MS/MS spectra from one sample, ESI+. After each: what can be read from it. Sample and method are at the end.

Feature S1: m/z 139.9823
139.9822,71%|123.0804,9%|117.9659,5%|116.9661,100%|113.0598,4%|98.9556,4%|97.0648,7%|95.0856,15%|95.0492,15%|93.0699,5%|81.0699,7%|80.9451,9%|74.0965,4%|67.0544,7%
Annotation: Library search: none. No confident formula. RT 1.3 min.

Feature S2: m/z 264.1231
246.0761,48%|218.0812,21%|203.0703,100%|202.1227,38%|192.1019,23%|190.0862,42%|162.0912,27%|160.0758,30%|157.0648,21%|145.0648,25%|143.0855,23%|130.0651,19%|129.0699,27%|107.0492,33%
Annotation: Ion formula probably C14H18NO4+. RT 1.3 min.
Peak assignments: 218.0812 C12H12NO3+; 203.0703 C12H11O3+; 202.1227 C13H16NO+; 192.1019 C11H14NO2+; 190.0862 C11H12NO2+; 162.0912 C10H12NO+; 160.0758 C10H10NO+; 157.0648 C11H9O+; 145.0648 C10H9O+; 143.0855 C11H11+; 130.0651 C9H8N+; 129.0699 C10H9+; 107.0492 C7H7O+

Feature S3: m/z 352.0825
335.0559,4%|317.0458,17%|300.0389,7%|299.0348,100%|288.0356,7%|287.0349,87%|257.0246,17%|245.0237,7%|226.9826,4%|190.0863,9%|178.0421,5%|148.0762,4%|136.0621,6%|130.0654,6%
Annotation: [M+NH4]+ of C13H16Cl2N2O4; best candidate, uncertain: CC(=O)Nc1ccc(C(O)C(CO)NC(=O)C(Cl)Cl)cc1. Likely class: Benzene and substituted derivatives. RT 1.5 min.
Possible structures for C13H16Cl2N2O4 [M+NH4]+ (probability): CC(=O)Nc1ccc(C(O)C(CO)NC(=O)C(Cl)Cl)cc1, p=0.67; CC(=O)Nc1cccc(C(O)C(CO)NC(=O)C(Cl)Cl)c1 (in silico), p=0.03; other, p=0.30
Peak assignments: 317.0458 C13H15Cl2N2O3+; 299.0348 C13H13Cl2N2O2+; 287.0349 C12H13Cl2N2O2+; 257.0246 C11H11Cl2N2O+; 245.0237 C10H11Cl2N2O+; 190.0863 C11H12NO2+; 178.0421 C10H9ClN+; 130.0654 C9H8N+

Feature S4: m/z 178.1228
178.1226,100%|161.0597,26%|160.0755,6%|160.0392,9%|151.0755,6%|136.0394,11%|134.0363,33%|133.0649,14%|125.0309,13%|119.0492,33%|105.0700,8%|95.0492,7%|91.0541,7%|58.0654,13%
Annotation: Ion formula C11H16NO+; adduct and structure open. RT 1.3 min.

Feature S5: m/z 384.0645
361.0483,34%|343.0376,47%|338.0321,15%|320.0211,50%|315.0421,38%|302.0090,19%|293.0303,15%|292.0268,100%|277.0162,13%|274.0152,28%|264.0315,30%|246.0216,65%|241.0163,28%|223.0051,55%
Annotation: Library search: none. No confident formula. RT 1.6 min.

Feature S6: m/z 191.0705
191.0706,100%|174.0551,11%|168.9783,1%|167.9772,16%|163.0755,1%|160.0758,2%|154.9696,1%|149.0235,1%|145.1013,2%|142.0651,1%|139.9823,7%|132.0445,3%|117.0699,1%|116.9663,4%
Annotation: Ion formula probably C11H11O3+. This scan alone may not settle the call. RT 1.6 min.

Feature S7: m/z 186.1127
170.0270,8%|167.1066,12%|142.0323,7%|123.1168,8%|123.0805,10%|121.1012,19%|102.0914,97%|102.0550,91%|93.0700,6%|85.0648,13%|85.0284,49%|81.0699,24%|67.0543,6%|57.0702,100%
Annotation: Ion C9H16NO3+, likely [M+H]+ of C9H15NO3; structure open. RT 1.4 min.
Possible structures for C9H15NO3 [M+H]+ (probability): CC(=O)CC(=O)NC(=O)CC(C)C (in silico), p=0.07; 2-methyl-N-(3-oxobutanoyl)butanamide, CCC(C)C(=O)NC(=O)CC(C)=O, p=0.06; N-(3-oxobutanoyl)pentanamide, CCCCC(=O)NC(=O)CC(C)=O, p=0.04; other, p=0.83
Peak assignments: 123.0805 C8H11O+; 102.0914 C5H12NO+; 102.0550 C4H8NO2+; 93.0700 C7H9+; 85.0648 C5H9O+; 85.0284 C4H5O2+; 81.0699 C6H9+; 67.0543 C5H7+; 57.0702 C4H9+

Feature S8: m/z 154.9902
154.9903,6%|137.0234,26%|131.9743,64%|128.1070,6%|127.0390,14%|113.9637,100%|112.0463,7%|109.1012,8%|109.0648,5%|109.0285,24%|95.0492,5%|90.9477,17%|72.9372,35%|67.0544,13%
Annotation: Likely iron adduct ion: FeC4H7N2O+. RT 1.5 min.

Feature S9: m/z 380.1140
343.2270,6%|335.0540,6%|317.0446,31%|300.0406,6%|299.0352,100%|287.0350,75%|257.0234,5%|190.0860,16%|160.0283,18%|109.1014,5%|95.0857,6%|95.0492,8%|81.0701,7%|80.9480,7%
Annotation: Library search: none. Ranked ion formulas (unconfirmed): C21H18NO6+ 0.10. Small ions: 109.1014 C8H13+, 95.0857 C7H11+, 95.0492 C6H7O+, 81.0701 C6H9+. RT 1.4 min.

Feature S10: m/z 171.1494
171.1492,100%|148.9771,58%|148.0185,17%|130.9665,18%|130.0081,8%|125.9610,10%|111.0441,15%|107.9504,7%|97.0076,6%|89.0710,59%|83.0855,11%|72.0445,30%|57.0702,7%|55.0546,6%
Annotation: [M+H]+ of C9H18N2O; best candidate, uncertain: 3-Cyclohexyl-1,1-dimethylurea, CN(C)C(=O)NC1CCCCC1. RT 1.3 min.

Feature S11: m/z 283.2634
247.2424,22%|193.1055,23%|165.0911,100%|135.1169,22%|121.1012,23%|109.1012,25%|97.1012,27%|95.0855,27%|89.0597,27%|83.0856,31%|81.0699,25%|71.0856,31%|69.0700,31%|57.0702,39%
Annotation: Ion C18H35O2+, likely [M+H]+ of C18H34O2; structure open. RT 1.4 min.
Peak assignments: 247.2424 C18H31+; 135.1169 C10H15+; 121.1012 C9H13+; 109.1012 C8H13+; 97.1012 C7H13+; 95.0855 C7H11+; 83.0856 C6H11+; 81.0699 C6H9+; 71.0856 C5H11+; 69.0700 C5H9+; 57.0702 C4H9+

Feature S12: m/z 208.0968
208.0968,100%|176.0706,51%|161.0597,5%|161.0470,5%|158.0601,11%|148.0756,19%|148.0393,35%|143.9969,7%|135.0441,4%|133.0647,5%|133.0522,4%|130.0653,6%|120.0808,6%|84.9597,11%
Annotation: Ion C11H14NO3+, likely [M+H]+ of C11H13NO3; structure open. RT 1.3 min.
Peak assignments: 208.0968 precursor; 176.0706 C10H10NO2+; 161.0597 C10H9O2+; 158.0601 C10H8NO+; 148.0756 C9H10NO+; 148.0393 C8H6NO2+; 135.0441 C8H7O2+; 133.0647 C9H9O+; 130.0653 C9H8N+; 120.0808 C8H10N+

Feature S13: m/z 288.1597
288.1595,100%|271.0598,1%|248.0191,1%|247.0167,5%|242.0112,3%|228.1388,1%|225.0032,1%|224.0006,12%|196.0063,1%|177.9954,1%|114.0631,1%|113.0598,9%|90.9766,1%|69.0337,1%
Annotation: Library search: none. No confident formula. Small ions: 113.0598 C6H9O2+, 69.0337 C4H5O+. RT 1.4 min.

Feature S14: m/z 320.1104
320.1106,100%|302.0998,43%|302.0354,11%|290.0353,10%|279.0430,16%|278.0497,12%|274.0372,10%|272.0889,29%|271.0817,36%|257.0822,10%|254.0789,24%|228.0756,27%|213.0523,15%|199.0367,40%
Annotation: Ion formula probably C14H19NNaO6+. RT 1.5 min.
Peak assignments: 320.1106 precursor; 302.0998 C14H17NNaO5+; 272.0889 C13H15NNaO4+; 228.0756 C12H13NaO3+•; 213.0523 C11H10NaO3+; 199.0367 C10H8NaO3+

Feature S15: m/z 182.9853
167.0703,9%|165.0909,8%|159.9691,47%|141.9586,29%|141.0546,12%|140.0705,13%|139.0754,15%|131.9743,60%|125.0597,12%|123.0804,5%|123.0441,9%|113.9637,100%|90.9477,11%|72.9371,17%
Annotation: Likely iron adduct ion: FeC5H7N2O2+. This scan alone may not settle the call. RT 1.6 min.

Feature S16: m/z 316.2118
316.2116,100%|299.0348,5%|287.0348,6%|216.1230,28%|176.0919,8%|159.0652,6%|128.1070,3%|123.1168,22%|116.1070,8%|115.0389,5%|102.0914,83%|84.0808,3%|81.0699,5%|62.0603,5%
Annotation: [M+H]+ of C16H29NO5; a weak lead is COC(=O)CCC(=O)OCCN1C(C)(C)CC(O)CC1(C)C or something close to it. RT 1.5 min.
Possible structures for C16H29NO5 [M+H]+ (probability): COC(=O)CCC(=O)OCCN1C(C)(C)CC(O)CC1(C)C, p=0.16; C=C(CC(=O)OC)OOCCN1C(C)(C)CC(O)CC1(C)C, p=0.06; COC(=O)CCC(=O)OCCN1C(C)(C)CCC(O)C1(C)C, p=0.05; COC(=O)CCC(=O)OC1CC(C)(C)N(CCO)C(C)(C)C1 (in silico), p=0.03; other, p=0.70
Peak assignments: 316.2116 precursor; 216.1230 C10H18NO4+; 176.0919 C7H14NO4+; 159.0652 C7H11O4+; 128.1070 C7H14NO+; 123.1168 C9H15+; 116.1070 C6H14NO+; 115.0389 C5H7O3+; 102.0914 C5H12NO+; 81.0699 C6H9+; 62.0603 C2H8NO+

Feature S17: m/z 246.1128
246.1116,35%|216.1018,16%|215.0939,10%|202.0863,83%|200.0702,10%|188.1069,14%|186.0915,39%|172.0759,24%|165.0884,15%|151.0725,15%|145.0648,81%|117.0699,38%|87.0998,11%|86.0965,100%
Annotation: Ion formula probably C14H16NO3+. RT 1.6 min.
Peak assignments: 246.1116 precursor; 216.1018 C13H14NO2+; 202.0863 C12H12NO2+; 200.0702 C12H10NO2+; 188.1069 C12H14NO+; 186.0915 C12H12NO+; 172.0759 C11H10NO+; 145.0648 C10H9O+; 117.0699 C9H9+

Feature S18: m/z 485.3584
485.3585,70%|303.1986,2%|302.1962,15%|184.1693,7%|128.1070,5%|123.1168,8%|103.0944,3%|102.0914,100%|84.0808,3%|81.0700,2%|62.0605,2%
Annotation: Likely CC1(C)CC(OC(=O)CCC(=O)OC2CC(C)(C)N(CCO)C(C)(C)C2)CC(C)(C)N1CCO (C26H48N2O6, [M+H]+). Likely class: Piperidines. RT 1.6 min.
Possible structures for C26H48N2O6 [M+H]+ (probability): CC1(C)CC(OC(=O)CCC(=O)OC2CC(C)(C)N(CCO)C(C)(C)C2)CC(C)(C)N1CCO, p=0.72; CCON1C(C)(C)CC(OC(=O)CCC(=O)OC2CC(C)(C)N(OCC)C(C)(C)C2)CC1(C)C, p=0.04; other, p=0.24
Peak assignments: 485.3585 precursor; 302.1962 C15H28NO5+; 184.1693 C11H22NO+; 128.1070 C7H14NO+; 123.1168 C9H15+; 102.0914 C5H12NO+

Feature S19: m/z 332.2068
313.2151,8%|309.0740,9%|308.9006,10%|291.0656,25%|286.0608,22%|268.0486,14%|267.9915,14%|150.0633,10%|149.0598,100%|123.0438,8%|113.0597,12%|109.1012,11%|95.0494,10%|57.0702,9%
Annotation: Ion C16H30NO6+, likely [M+NH4]+ of C16H26O6; structure open. This scan alone may not settle the call. RT 1.4 min.
Peak assignments: 149.0598 C9H9O2+; 123.0438 C7H7O2+; 113.0597 C6H9O2+; 109.1012 C8H13+; 95.0494 C6H7O+; 57.0702 C4H9+

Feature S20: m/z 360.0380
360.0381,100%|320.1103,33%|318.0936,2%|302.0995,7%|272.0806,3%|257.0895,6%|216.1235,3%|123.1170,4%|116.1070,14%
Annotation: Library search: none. No confident formula. Small ions: 123.1170 C9H15+, 116.1070 C6H14NO+. RT 1.5 min.

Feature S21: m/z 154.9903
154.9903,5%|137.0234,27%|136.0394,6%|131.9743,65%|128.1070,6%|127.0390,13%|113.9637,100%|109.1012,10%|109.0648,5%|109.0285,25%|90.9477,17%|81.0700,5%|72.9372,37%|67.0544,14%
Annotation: Likely iron adduct ion: FeC4H7N2O+. RT 1.3 min.

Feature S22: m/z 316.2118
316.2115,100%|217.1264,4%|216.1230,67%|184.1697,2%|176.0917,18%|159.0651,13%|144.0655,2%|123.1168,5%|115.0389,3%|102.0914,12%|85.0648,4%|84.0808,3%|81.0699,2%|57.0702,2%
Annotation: [M+H]+ of C16H29NO5; best candidate, uncertain: COC(=O)CCC(=O)OCCN1C(C)(C)CC(O)CC1(C)C. RT 1.3 min.
Possible structures for C16H29NO5 [M+H]+ (probability): COC(=O)CCC(=O)OCCN1C(C)(C)CC(O)CC1(C)C, p=0.66; C=C(CC(=O)OC)OOCCN1C(C)(C)CC(O)CC1(C)C, p=0.06; COC(=O)CCC(=O)OCCN1C(C)(C)CCC(O)C1(C)C, p=0.03; other, p=0.25
Peak assignments: 316.2115 precursor; 216.1230 C10H18NO4+; 176.0917 C7H14NO4+; 159.0651 C7H11O4+; 123.1168 C9H15+; 115.0389 C5H7O3+; 102.0914 C5H12NO+; 85.0648 C5H9O+

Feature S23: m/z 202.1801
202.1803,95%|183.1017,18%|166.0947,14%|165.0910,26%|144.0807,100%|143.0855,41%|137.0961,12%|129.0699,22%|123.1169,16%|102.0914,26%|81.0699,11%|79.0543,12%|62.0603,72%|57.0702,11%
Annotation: Ion formula C11H24NO2+; adduct and structure open. This scan alone may not settle the call. RT 1.6 min.

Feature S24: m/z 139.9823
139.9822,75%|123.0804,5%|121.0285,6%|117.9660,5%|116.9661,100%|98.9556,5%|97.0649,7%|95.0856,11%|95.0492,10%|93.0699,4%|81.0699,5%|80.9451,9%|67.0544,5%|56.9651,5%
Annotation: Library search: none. No confident formula. RT 1.5 min.

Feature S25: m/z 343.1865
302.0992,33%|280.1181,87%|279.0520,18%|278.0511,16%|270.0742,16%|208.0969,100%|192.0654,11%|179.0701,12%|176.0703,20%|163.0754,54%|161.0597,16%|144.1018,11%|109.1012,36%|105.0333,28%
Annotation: Ion C16H27N2O6+, likely [M+NH4]+ of C16H23NO6; structure open. This scan alone may not settle the call. RT 1.5 min.
Peak assignments: 280.1181 C14H18NO5+; 208.0969 C11H14NO3+; 179.0701 C10H11O3+; 176.0703 C10H10NO2+; 163.0754 C10H11O2+; 161.0597 C10H9O2+; 144.1018 C7H14NO2+; 109.1012 C8H13+; 105.0333 C7H5O+

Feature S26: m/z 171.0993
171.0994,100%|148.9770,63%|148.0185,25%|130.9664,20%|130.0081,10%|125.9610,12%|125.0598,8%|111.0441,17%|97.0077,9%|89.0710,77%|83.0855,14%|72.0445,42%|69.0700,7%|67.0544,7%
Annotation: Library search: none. No confident formula. Small ions: 125.0598 C7H9O2+, 111.0441 C6H7O2+. RT 1.6 min.

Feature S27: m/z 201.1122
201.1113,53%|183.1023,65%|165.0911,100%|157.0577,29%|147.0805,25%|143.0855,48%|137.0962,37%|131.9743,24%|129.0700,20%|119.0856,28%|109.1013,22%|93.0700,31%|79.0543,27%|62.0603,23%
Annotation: Ion C10H17O4+, likely [M+H]+ of C10H16O4; structure open. RT 1.5 min.
Peak assignments: 201.1113 precursor; 183.1023 C10H15O3+; 165.0911 C10H13O2+; 147.0805 C10H11O+; 137.0962 C9H13O+; 129.0700 C10H9+; 119.0856 C9H11+; 109.1013 C8H13+; 93.0700 C7H9+; 79.0543 C6H7+

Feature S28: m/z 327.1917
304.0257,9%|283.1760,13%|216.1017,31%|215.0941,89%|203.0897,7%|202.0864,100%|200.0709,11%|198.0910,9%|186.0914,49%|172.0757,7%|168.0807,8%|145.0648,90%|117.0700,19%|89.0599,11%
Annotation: Likely calcium adduct ion: CaC10H31N4O5+. RT 1.3 min.

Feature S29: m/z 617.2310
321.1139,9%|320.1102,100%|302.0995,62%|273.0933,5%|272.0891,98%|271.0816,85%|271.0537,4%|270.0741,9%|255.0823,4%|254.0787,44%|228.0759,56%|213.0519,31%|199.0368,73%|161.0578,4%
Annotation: Ion formula probably C28H38N2NaO12+. RT 1.6 min.
Peak assignments: 320.1102 C14H19NNaO6+; 302.0995 C14H17NNaO5+; 272.0891 C13H15NNaO4+; 271.0816 C12H15O7+; 270.0741 C13H13NNaO4+; 254.0787 C13H13NNaO3+; 228.0759 C12H13NaO3+•; 213.0519 C11H10NaO3+; 199.0368 C10H8NaO3+

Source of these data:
Organism: Alternaria
MS platform: Q Exactive
Preparation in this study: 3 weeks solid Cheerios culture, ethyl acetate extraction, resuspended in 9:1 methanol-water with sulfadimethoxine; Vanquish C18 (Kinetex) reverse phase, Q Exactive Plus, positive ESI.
Material: fungal culture extract
Extract: ethyl acetate
Method: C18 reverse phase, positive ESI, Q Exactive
Time: 3 weeks
Dataset: Chemical and Genetic Fungal Diversity
